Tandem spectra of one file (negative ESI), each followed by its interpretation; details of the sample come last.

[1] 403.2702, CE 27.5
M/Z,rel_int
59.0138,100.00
Likely formula C21H40O7 ([M-H]-, ion C21H39O7-).
Peak assignments: 59.0138 = C2H3O2-

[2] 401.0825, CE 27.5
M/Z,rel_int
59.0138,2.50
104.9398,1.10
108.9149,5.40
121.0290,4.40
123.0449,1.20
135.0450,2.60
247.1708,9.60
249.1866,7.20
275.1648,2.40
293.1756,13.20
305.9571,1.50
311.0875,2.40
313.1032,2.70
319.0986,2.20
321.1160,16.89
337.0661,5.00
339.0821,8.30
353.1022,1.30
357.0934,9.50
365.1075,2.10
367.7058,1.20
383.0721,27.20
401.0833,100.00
Neutral losses: H2O to 383.0721, CO2 to 357.0934, CH2O2 + H2O to 337.0661. Small ions: 59.0138 C2H3O2-. No formula scored well. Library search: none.

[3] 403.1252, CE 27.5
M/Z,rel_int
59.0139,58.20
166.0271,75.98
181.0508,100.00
[M+CH3COO]- of C15H20O9; probably Methyl vanillate glucoside, COC(=O)c1ccc(OC2OC(CO)C(O)C(O)C2O)c(OC)c1 or a near isomer.
Chance of each structure for C15H20O9 [M+CH3COO]-: Methyl vanillate glucoside, COC(=O)c1ccc(OC2OC(CO)C(O)C(O)C2O)c(OC)c1 0.28 | none of these 0.72
Peak assignments: 181.0508 = C9H9O4- | 166.0271 = C8H6O4-• | 59.0139 = C2H3O2-

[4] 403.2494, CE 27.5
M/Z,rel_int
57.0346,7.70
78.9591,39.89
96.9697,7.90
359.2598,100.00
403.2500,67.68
Likely formula C24H36O5 ([M-H]-, ion C24H35O5-).
Chance of each structure for C24H36O5 [M-H]-: 6,7-diketolithocholic acid, CC(CCC(=O)O)C1CCC2C3C(=O)C(=O)C4CC(O)CCC4(C)C3CCC12C 0.11 | 3alpha-Hydroxy-11,12-dioxo-5beta-cholan-24-oic Acid, CC(CCC(=O)O)C1CCC2C3CCC4CC(O)CCC4(C)C3C(=O)C(=O)C12C 0.04 | none of these 0.85
Peak assignments: 403.2500 = C24H35O5- precursor | 359.2598 = C23H35O3- (CO2 lost) | 57.0346 = C3H5O-

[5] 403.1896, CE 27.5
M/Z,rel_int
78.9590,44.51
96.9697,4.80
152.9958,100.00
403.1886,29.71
A weak lead: LPA 16:3, C19H33O7P, [M-H]-.
Peak assignments: 403.1886 = C19H32O7P- precursor | 152.9958 = C3H6O5P- | 96.9697 = H2O4P- | 78.9590 = O3P-

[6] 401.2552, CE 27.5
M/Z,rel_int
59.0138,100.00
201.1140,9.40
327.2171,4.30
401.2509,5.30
Candidate ion formulas, none certain: C21H37O7- (80% of fragment height); C22H33N4O3- (80% of fragment height). Under C21H37O7-: fragment formulas: 327.2171 C18H31O5-, 201.1140 C10H17O4-, 59.0138 C2H3O2-. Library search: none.

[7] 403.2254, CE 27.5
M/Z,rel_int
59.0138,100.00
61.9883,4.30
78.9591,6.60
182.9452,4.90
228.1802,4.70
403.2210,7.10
Tentative composition C20H36O6P-.
Peak assignments: 78.9591 = O3P- | 59.0138 = C2H3O2-

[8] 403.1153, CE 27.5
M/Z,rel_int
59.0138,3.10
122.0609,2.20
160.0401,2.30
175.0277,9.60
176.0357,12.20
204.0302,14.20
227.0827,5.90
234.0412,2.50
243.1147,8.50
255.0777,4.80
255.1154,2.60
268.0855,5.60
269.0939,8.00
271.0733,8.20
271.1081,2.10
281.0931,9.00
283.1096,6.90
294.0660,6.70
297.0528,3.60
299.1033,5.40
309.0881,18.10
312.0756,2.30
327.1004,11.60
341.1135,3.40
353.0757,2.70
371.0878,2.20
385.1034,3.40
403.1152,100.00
Likely formula C19H20N2O8 ([M-H]-, ion C19H19N2O8-).
Peak assignments: 403.1152 = C19H19N2O8- precursor | 385.1034 = C19H17N2O7- (H2O lost) | 371.0878 = C18H15N2O7- (CH4O lost) | 341.1135 = C18H17N2O5- (CH2O3 lost) | 312.0756 = C16H12N2O5-• | 309.0881 = C17H13N2O4- (C2H6O4 lost) | 299.1033 = C16H15N2O4- (C3H4O4 lost) | 297.0528 = C15H9N2O5- (C4H10O3 lost) | 294.0660 = C16H10N2O4-• | 283.1096 = C16H15N2O3- (C3H4O5 lost) | 281.0931 = C16H13N2O3- (C3H6O5 lost) | 271.1081 = C15H15N2O3- (C4H4O5 lost) | 271.0733 = C14H11N2O4- (C5H8O4 lost) | 269.0939 = C15H13N2O3- (C4H6O5 lost) | 268.0855 = C15H12N2O3-• | 255.0777 = C14H11N2O3- (C5H8O5 lost) | 243.1147 = C14H15N2O2- (C5H4O6 lost) | 234.0412 = C11H8NO5- (C8H11NO3 lost) | 227.0827 = C13H11N2O2- (C6H8O6 lost) | 204.0302 = C10H6NO4- (C9H13NO4 lost) | 176.0357 = C9H6NO3- | 175.0277 = C9H5NO3-• | 160.0401 = C9H6NO2- | 122.0609 = C7H8NO- | 59.0138 = C2H3O2-

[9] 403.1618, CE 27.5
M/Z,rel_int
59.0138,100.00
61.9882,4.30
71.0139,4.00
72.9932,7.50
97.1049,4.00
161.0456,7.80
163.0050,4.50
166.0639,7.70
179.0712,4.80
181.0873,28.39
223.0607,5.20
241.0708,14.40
Tentatively Dihydroconiferin, COc1cc(CCCO)ccc1OC1OC(CO)C(O)C(O)C1O or a related isomer (C16H24O8, [M+CH3COO]-).
Chance of each structure for C16H24O8 [M+CH3COO]-: Dihydroconiferin, COc1cc(CCCO)ccc1OC1OC(CO)C(O)C(O)C1O 0.35 | COc1ccc(C(O)C(C)OC2OC(CO)C(O)C(O)C2O)cc1 0.03 | none of these 0.62
Peak assignments: 223.0607 = C11H11O5- (C7H16O5 lost) | 181.0873 = C10H13O3- | 179.0712 = C10H11O3- | 161.0456 = C6H9O5- | 72.9932 = C2HO3- | 71.0139 = C3H3O2- | 59.0138 = C2H3O2-

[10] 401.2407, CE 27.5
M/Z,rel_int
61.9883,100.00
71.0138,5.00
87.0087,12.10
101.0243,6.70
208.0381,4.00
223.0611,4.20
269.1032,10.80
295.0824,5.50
Candidate ion formulas, none certain: C18H33N4O6- (89% of fragment height). Under C18H33N4O6-: peaks explained: 269.1032 C13H17O6-, 101.0243 C4H5O3-, 87.0087 C3H3O3-, 71.0138 C3H3O2-. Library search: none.

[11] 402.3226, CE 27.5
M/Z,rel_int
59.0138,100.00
Tentative composition C22H44NO5-.
Peak assignments: 59.0138 = C2H3O2-

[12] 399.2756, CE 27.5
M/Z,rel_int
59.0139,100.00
Likely formula C22H40O6 ([M-H]-, ion C22H39O6-).
Peak assignments: 59.0139 = C2H3O2-

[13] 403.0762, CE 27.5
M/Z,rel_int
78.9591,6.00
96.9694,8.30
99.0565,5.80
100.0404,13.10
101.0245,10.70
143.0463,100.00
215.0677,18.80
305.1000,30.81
Neutral losses: H3PO4 to 305.1000. Small ions: 143.0463 C5H7N2O3-, 101.0245 C4H5O3-, 100.0404 C4H6NO2-, 99.0565 C4H7N2O-. Candidate ion formulas, none certain: C11H20N2O12P- (89% of fragment height). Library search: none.

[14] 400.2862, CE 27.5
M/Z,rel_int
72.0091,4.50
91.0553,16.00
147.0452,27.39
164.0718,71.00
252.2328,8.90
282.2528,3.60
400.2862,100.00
A weak lead: FA 16:1 amide of phenylalanine, C25H39NO3, [M-H]-.
Peak assignments: 400.2862 = C25H38NO3- precursor | 252.2328 = C16H30NO- (C9H8O2 lost) | 164.0718 = C9H10NO2- | 147.0452 = C9H7O2- | 91.0553 = C7H7- | 72.0091 = C2H2NO2-

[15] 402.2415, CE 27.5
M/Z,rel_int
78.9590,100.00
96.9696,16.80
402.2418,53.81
A weak lead: FA 18:2 amide of ethanolamine phosphate, C20H38NO5P, [M-H]-.
Peak assignments: 402.2418 = C20H37NO5P- precursor | 96.9696 = H2O4P- | 78.9590 = O3P-

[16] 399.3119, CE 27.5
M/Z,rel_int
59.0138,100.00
Likely formula C23H44O5 ([M-H]-, ion C23H43O5-).
Peak assignments: 59.0138 = C2H3O2-

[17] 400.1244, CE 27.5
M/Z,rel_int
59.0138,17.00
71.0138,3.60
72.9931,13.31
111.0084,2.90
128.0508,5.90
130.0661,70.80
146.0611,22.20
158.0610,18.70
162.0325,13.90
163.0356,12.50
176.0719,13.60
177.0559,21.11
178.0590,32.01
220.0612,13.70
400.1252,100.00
Likely formula C17H23NO10 ([M-H]-, ion C17H22NO10-).
Peak assignments: 400.1252 = C17H22NO10- precursor | 220.0612 = C11H10NO4- (C6H12O6 lost) | 177.0559 = C10H9O3- | 176.0719 = C10H10NO2- | 162.0325 = C9H6O3-• | 158.0610 = C10H8NO- | 146.0611 = C9H8NO- | 130.0661 = C9H8N- | 128.0508 = C9H6N- | 111.0084 = C5H3O3- | 72.9931 = C2HO3- | 71.0138 = C3H3O2- | 59.0138 = C2H3O2-

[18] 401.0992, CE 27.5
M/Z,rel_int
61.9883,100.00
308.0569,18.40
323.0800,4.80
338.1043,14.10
Candidate ion formulas, none certain: C19H17N2O8- (88% of fragment height). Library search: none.

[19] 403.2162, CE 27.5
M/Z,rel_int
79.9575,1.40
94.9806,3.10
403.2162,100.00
Tentative composition C20H35O6S-.
Chance of each structure for C20H36O6S [M-H]-: 2-[(Z)-octadec-9-enoyl]oxy-2-oxoethanesulfonic acid, CCCCCCCCC=CCCCCCCCC(=O)OC(=O)CS(=O)(=O)O 0.08 | CCCCCCCCCCCCCCOC(O)c1ccc(CS(=O)(=O)O)o1 0.05 | CCCCCCCC(CCCCCC)OC(O)c1ccc(OS(C)(=O)=O)o1 0.05 | none of these 0.82
Peak assignments: 403.2162 = C20H35O6S- precursor | 94.9806 = CH3O3S-

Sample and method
Species named by the depositors: Coptis chinensis
Mass spectrometer: Q Exactive
Study: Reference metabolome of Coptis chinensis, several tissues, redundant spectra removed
